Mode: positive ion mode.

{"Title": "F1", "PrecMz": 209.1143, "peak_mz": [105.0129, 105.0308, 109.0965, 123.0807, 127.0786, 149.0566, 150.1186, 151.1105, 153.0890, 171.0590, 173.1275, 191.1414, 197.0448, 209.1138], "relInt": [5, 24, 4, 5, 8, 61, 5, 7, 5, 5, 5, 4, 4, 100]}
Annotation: Tentative composition C10H18NaO3+. RT 3.1 min.

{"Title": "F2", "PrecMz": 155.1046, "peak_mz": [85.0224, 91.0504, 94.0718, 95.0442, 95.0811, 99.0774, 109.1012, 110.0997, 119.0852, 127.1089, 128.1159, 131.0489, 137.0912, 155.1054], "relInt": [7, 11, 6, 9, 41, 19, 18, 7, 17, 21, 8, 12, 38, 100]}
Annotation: Precursor loses CO to 127.1089. No formula scored well. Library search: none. RT 3.1 min.

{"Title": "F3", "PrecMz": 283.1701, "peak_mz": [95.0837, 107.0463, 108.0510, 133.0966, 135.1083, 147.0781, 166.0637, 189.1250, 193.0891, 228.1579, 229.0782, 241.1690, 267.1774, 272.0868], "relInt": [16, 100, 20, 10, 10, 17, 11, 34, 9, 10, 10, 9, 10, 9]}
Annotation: Tentative composition C19H23O2+. A better scan would help confirm this. Some main peaks are unassigned, so the spectrum may be mixed. RT 3.1 min.

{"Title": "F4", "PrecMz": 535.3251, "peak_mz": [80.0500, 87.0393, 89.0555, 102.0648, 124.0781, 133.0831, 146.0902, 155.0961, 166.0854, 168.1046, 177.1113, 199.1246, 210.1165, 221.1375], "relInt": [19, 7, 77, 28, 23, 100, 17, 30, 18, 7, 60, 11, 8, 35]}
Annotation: Small ions: 146.0902 C5H12N3O2+, 80.0500 C5H6N+. No formula scored well. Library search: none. RT 3.1 min.

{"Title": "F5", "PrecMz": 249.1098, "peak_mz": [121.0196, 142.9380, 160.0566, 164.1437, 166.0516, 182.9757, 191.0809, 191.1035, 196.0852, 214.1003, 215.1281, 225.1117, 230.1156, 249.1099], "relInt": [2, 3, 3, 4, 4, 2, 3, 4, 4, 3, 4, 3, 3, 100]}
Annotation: Tentative composition C12H18NaO4+. Another ion of the same compound would help confirm this. RT 3.2 min.

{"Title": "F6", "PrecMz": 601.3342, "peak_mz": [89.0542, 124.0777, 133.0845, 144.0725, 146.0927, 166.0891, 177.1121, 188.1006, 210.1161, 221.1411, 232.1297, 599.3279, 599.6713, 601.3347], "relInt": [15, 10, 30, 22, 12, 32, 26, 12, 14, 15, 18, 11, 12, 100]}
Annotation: Tentative composition C32H50NaO9+. Another ion of the same compound would help confirm this. RT 3.2 min.

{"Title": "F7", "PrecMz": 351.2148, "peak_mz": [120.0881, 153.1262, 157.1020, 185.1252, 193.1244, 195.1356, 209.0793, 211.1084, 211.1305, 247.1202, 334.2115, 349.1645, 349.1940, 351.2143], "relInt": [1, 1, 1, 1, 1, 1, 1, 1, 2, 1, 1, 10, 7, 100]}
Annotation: Tentative composition C18H32NaO5+. A better scan would help confirm this. RT 3.2 min.

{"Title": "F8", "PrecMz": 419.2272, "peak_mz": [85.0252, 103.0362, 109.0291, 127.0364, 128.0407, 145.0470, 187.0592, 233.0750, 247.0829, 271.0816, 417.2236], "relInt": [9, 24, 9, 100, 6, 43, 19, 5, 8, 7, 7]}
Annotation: Tentative composition C20H35O9+. A better scan would help confirm this. Some main peaks are unassigned, so the spectrum may be mixed. RT 3.2 min.

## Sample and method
Species: Homo sapiens
MS platform: maXis
Material: skin
Clinical group: healthy
Title: DrugMetabolism
Tags: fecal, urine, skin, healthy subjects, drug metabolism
